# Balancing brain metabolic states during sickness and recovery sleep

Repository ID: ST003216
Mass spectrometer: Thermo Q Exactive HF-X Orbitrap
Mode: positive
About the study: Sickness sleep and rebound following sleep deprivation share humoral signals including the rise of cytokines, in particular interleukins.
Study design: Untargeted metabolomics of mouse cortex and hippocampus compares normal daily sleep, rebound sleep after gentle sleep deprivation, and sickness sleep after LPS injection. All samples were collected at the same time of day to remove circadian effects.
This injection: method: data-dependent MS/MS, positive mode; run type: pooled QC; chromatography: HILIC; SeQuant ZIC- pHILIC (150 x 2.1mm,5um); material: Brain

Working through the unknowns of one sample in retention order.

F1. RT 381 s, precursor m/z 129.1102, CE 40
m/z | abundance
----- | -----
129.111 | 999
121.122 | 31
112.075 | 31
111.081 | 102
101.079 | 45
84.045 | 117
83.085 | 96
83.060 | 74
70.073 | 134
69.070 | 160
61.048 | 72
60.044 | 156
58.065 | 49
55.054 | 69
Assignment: Ion formula C7H14NO+; adduct and structure open. The selected precursor is its M+1 isotope peak. The spectrum may be mixed.

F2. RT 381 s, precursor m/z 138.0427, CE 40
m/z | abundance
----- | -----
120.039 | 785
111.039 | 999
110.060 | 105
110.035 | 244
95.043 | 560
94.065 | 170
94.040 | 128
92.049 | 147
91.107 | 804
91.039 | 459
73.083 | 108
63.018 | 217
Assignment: Small ions: 110.035 C4H4N3O+, 94.040 C4H4N3+, 92.049 C6H6N+. The spectrum may be mixed.

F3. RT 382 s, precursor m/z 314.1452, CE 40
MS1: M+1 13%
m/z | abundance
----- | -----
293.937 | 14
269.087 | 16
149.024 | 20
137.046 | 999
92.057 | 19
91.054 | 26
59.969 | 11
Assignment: Small ions: 137.046 C5H5N4O+. Candidate ion formulas, none certain: C12H20N5O5+, score 0.17.

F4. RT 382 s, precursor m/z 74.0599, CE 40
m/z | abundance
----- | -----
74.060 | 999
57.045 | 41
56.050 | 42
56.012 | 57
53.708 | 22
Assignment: Ion C3H8NO+, likely [M+H]+ of C3H7NO; structure open. The spectrum may be mixed.

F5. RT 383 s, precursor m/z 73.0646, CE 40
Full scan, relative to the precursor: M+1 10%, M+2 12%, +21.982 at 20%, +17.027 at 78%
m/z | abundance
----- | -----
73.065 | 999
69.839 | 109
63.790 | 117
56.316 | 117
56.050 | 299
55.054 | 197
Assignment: Ion formula C4H9O+; adduct and structure open. May be an in-source fragment.

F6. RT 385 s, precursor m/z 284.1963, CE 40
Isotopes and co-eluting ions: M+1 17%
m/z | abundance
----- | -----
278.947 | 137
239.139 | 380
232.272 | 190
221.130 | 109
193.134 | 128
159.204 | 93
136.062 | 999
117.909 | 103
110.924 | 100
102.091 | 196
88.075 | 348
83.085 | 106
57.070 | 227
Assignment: Tentative composition C14H26N3O3+. The call may need more than this one scan.

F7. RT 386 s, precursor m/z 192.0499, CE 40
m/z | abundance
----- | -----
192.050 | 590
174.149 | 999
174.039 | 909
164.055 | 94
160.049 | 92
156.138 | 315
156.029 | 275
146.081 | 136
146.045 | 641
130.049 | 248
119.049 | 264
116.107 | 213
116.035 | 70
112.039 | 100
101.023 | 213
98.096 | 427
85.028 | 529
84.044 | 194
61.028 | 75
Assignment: Ion C6H10NO6+, likely [M+H]+ of C6H9NO6; structure open.
Structure candidates for C6H9NO6 [M+H]+, most likely first: Carboxyglutamic acid, NC(CC(C(=O)O)C(=O)O)C(=O)O 0.05; 3,4,5-trihydroxy-6-oxopiperidine-2-carboxylic acid, O=C1NC(C(=O)O)C(O)C(O)C1O 0.05; none of these 0.90
Annotated peaks: m/z 61.028 C2H5O2+ loss of C4H5NO4; m/z 84.044 C4H6NO+ loss of C2H4O5; m/z 85.028 C4H5O2+ loss of C2H5NO4; m/z 101.023 C4H5O3+ loss of C2H5NO3; m/z 112.039 C5H6NO2+ loss of CH4O4; m/z 116.035 C4H6NO3+ loss of C2H4O3; m/z 130.049 C5H8NO3+ loss of CH2O3; m/z 146.045 C5H8NO4+ loss of CH2O2; m/z 156.029 C6H6NO4+ loss of 2 H2O; m/z 164.055 C5H10NO5+ loss of CO; m/z 174.039 C6H8NO5+ loss of H2O; m/z 192.050 C6H10NO6+ precursor

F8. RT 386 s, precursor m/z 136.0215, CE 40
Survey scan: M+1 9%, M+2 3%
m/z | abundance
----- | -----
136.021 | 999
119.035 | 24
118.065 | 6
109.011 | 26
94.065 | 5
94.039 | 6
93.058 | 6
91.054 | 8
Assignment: Tentative composition C7H6NS+.

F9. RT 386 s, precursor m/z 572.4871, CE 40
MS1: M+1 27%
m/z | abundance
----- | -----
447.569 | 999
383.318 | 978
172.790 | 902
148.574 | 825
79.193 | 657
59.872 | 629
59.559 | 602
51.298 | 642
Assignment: Ion formula C33H66NO6+; adduct and structure open. A better scan would help confirm this. Much of the strong signal is not assigned to this ion.

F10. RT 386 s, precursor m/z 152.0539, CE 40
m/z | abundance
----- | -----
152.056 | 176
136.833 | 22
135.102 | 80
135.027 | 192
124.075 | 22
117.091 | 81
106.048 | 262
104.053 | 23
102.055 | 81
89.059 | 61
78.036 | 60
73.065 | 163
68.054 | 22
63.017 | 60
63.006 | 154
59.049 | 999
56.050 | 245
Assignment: Small ions: 102.055 C4H8NO2+, 89.059 C4H9O2+, 73.065 C4H9O+. The spectrum may be mixed.

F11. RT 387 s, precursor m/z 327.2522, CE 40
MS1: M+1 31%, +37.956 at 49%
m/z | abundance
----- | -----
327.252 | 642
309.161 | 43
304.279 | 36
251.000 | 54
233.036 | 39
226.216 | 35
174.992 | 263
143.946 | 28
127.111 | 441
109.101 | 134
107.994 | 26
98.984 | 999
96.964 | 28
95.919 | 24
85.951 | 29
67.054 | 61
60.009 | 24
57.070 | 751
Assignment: Ion formula C19H35O4+; adduct and structure open. May be an in-source fragment.
Annotated peaks: m/z 57.070 C4H9+; m/z 67.054 C5H7+; m/z 109.101 C8H13+; m/z 127.111 C8H15O+; m/z 327.252 C19H35O4+ precursor

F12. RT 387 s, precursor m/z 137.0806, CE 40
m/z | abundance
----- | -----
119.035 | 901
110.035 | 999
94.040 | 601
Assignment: Tentative composition C5H13O4+. May be an in-source fragment. The spectrum may be mixed.

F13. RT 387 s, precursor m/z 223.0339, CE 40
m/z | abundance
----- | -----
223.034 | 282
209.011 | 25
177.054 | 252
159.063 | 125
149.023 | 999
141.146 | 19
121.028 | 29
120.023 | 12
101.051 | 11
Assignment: Ion formula C5H13NaO6P+; adduct and structure open. This ion alone may not settle the call. Much of the strong signal is not assigned to this ion. The spectrum may be mixed.

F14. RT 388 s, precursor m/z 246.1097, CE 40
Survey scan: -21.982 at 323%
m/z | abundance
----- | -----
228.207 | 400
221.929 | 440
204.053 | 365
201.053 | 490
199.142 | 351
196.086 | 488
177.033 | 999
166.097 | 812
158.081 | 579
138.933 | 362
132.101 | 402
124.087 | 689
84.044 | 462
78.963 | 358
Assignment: Ion formula C12H17NNaO3+; adduct and structure open. This ion alone may not settle the call.

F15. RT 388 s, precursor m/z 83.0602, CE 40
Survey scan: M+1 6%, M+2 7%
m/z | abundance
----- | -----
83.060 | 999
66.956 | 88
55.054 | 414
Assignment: Ion formula C4H7N2+; adduct and structure open. A better scan would help confirm this.

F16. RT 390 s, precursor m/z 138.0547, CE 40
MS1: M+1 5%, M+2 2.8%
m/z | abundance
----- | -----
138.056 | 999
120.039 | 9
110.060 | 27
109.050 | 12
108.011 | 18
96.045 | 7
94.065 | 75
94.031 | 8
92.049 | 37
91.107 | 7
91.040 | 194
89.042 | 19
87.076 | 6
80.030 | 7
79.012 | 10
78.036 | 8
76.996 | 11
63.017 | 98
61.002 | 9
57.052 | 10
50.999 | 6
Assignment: Ion formula C7H8NO2+; adduct and structure open. A better scan would help confirm this.

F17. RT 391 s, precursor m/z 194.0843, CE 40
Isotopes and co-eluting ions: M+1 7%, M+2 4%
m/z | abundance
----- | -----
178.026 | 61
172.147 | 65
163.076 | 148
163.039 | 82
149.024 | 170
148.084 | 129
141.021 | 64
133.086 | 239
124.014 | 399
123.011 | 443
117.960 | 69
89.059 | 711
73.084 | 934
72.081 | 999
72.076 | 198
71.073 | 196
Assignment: Tentative composition C7H16NO3S+.
Annotated peaks: m/z 72.081 C4H10N+ loss of C3H6O3S; m/z 89.059 C4H9O2+ loss of C3H7NOS; m/z 123.011 C3H7O3S+ loss of C4H9N; m/z 133.086 C6H13O3+ loss of CH3NS

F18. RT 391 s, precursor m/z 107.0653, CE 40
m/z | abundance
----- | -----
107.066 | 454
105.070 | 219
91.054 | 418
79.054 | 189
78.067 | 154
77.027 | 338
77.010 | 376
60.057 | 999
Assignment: No confident match or formula. The spectrum may be mixed.

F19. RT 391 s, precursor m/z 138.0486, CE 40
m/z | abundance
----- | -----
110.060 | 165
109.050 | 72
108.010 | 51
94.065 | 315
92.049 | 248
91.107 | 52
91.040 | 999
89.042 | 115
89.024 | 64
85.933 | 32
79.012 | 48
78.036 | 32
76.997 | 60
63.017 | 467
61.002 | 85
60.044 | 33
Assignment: Precursor loses C2H5NO2 to 63.017. The spectrum may be mixed.

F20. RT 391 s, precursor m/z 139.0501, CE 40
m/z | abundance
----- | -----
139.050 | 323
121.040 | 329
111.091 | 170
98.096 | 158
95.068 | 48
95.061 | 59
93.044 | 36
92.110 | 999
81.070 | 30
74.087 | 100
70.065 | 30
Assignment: Ion formula C6H7N2O2+; adduct and structure open. The spectrum may be mixed.

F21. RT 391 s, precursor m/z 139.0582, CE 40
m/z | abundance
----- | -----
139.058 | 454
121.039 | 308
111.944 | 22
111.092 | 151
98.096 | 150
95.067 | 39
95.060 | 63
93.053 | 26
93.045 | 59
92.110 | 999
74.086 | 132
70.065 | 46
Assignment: Tentative composition C7H8NO2+. The selected precursor is its M+1 isotope peak. The spectrum may be mixed.

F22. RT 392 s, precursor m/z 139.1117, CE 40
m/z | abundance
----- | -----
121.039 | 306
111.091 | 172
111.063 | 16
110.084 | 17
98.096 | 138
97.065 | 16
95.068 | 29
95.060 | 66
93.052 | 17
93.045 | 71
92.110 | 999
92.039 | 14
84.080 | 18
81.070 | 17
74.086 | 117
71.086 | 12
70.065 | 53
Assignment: Tentative composition C9H15O+. The spectrum may be mixed.
